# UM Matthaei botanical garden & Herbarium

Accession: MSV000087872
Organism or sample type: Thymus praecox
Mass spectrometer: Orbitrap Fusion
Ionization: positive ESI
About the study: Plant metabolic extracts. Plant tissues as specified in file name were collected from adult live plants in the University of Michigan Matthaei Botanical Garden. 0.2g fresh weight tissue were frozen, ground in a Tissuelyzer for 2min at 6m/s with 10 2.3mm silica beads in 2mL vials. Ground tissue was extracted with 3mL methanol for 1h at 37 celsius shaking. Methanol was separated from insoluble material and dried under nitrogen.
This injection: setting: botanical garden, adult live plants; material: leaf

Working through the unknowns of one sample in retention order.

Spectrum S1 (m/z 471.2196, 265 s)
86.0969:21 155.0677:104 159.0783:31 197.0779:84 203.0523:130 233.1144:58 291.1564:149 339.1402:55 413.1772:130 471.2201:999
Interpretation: Losses from the precursor: C6H12O6 to 291.1564. Small ions: 86.0969 C5H12N+. No confident formula. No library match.

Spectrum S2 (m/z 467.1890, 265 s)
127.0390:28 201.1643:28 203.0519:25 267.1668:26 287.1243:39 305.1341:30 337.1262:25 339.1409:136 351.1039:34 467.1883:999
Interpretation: Best ion formula, uncertain: C21H32NaO10+.

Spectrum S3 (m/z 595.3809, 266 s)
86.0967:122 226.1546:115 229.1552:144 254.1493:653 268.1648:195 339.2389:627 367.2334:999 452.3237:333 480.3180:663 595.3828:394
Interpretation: Likely formula C29H50N6O7 ([M+H]+, ion C29H51N6O7+).

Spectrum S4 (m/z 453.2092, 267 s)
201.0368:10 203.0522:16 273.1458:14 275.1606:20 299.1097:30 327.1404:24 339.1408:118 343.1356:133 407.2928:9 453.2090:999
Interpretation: Losses from the precursor: C6H12O6 to 273.1458. Ion formula C21H34NaO9+; adduct and structure open. This scan alone may not settle the call.

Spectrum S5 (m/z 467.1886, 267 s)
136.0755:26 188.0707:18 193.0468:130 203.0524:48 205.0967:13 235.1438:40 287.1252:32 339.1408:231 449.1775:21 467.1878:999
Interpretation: Losses from the precursor: C6H12O6 to 287.1252. Best ion formula, uncertain: C21H32NaO10+. This scan alone may not settle the call.

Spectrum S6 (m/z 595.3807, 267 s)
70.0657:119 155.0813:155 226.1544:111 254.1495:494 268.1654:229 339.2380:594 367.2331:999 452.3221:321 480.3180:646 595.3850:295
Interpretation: Likely formula C29H50N6O7 ([M+H]+, ion C29H51N6O7+).

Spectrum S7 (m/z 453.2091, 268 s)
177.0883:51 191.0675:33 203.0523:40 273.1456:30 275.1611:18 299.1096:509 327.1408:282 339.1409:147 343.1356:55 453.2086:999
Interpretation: Likely formula C21H34O9 ([M+Na]+, ion C21H34NaO9+).

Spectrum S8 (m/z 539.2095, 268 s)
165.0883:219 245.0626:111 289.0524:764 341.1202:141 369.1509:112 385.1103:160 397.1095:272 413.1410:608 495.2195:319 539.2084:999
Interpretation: Best ion formula, uncertain: C24H36NaO12+.

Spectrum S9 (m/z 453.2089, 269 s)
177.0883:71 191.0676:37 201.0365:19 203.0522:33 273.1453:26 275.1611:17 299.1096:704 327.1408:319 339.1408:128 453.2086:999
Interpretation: Likely formula C21H34O9 ([M+Na]+, ion C21H34NaO9+).

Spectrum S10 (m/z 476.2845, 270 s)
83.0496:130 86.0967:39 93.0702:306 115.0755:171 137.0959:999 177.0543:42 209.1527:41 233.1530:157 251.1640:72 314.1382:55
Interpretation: Best ion formula, uncertain: C23H42NO9+.

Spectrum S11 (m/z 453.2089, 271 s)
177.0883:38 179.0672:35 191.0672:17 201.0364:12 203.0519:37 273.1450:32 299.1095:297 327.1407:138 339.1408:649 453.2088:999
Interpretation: Likely formula C21H34O9 ([M+Na]+, ion C21H34NaO9+).

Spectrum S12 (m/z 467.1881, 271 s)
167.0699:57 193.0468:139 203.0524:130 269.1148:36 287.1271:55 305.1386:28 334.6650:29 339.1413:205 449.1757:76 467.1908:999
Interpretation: Losses from the precursor: C6H12O6 to 287.1271. Best ion formula, uncertain: C21H32NaO10+.

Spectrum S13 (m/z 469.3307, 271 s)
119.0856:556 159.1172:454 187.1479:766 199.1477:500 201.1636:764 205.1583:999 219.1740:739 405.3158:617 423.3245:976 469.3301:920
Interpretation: Losses from the precursor: CH2O2 + H2O to 405.3158. Ion formula C30H45O4+; adduct and structure open.

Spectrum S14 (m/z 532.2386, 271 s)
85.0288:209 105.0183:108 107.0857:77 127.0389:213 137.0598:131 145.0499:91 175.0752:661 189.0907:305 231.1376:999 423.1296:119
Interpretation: Likely formula C24H34O12 ([M+NH4]+, ion C24H38NO12+).

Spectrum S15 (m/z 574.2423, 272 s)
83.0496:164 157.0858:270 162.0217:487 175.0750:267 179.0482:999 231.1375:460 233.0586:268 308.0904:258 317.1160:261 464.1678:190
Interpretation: Likely formula C25H39N3O10S ([M+H]+, ion C25H40N3O10S+). Likely class: Carboxylic acids and derivatives.

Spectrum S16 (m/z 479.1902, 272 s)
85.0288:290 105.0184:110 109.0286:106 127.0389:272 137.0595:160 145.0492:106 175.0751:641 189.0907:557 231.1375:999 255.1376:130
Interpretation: Ion formula C24H31O10+; adduct and structure open.

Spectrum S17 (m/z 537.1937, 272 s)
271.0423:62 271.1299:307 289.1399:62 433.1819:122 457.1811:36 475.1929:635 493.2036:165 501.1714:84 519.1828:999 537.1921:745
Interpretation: Formula candidates: C21H33N2O14+, score 0.45. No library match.

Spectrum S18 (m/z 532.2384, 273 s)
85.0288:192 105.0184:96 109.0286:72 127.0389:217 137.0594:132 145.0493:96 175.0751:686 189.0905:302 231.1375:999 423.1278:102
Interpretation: Likely formula C24H34O12 ([M+NH4]+, ion C24H38NO12+).

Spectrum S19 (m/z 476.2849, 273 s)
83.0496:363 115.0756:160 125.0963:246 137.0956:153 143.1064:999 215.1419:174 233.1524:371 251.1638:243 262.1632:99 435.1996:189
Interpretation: Likely formula C23H38O9 ([M+NH4]+, ion C23H42NO9+). This scan alone may not settle the call.

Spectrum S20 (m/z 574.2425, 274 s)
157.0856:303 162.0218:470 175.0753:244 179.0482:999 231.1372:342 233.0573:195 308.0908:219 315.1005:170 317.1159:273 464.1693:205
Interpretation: Likely formula C25H39N3O10S ([M+H]+, ion C25H40N3O10S+). Likely class: Carboxylic acids and derivatives.

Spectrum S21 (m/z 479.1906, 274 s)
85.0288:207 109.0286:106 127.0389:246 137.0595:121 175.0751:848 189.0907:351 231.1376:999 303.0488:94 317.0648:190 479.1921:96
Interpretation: Ion formula C24H31O10+; adduct and structure open.

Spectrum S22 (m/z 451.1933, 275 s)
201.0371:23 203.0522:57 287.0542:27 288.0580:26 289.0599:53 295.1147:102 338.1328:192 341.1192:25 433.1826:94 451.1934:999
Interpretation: Best ion formula, uncertain: C21H32NaO9+.

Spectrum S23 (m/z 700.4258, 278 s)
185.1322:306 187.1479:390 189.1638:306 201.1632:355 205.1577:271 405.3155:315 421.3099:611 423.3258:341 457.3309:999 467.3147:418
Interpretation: No confident formula. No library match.

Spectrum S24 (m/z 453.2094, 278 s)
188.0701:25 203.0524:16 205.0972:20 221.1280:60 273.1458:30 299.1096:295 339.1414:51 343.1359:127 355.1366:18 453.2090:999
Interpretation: Ion formula C21H34NaO9+; adduct and structure open. This scan alone may not settle the call.

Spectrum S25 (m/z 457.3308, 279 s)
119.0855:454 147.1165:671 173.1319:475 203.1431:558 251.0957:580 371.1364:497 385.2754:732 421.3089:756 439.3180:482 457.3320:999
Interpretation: Small ions: 119.0855 C9H11+. No confident formula. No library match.

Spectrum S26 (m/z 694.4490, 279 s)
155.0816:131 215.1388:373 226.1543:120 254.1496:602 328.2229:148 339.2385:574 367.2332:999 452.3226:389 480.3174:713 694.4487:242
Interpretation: Best ion formula, uncertain: C34H60N7O8+.

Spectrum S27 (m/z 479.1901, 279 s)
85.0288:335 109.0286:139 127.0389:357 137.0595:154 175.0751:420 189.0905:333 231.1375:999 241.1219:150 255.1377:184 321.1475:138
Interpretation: Ion formula C24H31O10+; adduct and structure open.

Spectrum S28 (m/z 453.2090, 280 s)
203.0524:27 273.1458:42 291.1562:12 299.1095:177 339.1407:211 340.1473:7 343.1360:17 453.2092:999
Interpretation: Losses from the precursor: C6H12O6 to 273.1458. Ion formula C21H34NaO9+; adduct and structure open. This scan alone may not settle the call.

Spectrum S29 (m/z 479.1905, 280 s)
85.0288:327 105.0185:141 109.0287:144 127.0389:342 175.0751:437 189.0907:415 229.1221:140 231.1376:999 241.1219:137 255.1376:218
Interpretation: Ion formula C24H31O10+; adduct and structure open.

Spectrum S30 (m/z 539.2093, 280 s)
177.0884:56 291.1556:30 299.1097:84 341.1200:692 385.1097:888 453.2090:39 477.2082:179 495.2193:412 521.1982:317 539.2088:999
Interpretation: Likely formula C24H36O12 ([M+Na]+, ion C24H36NaO12+).

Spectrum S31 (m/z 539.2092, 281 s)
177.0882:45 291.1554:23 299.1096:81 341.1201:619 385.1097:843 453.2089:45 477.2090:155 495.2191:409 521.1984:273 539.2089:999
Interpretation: Likely formula C24H36O12 ([M+Na]+, ion C24H36NaO12+).

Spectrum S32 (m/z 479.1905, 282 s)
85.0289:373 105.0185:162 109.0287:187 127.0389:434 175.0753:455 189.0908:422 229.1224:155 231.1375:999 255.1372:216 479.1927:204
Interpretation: Ion formula C24H31O10+; adduct and structure open.

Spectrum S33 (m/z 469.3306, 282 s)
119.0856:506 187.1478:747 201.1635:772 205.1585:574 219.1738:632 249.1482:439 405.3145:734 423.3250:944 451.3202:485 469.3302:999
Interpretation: Ion formula C30H45O4+; adduct and structure open. Likely class: Prenol lipids.

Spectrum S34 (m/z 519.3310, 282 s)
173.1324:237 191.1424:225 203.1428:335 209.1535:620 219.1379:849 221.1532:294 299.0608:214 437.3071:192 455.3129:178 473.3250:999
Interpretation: Ion formula C30H47O7+; adduct and structure open.
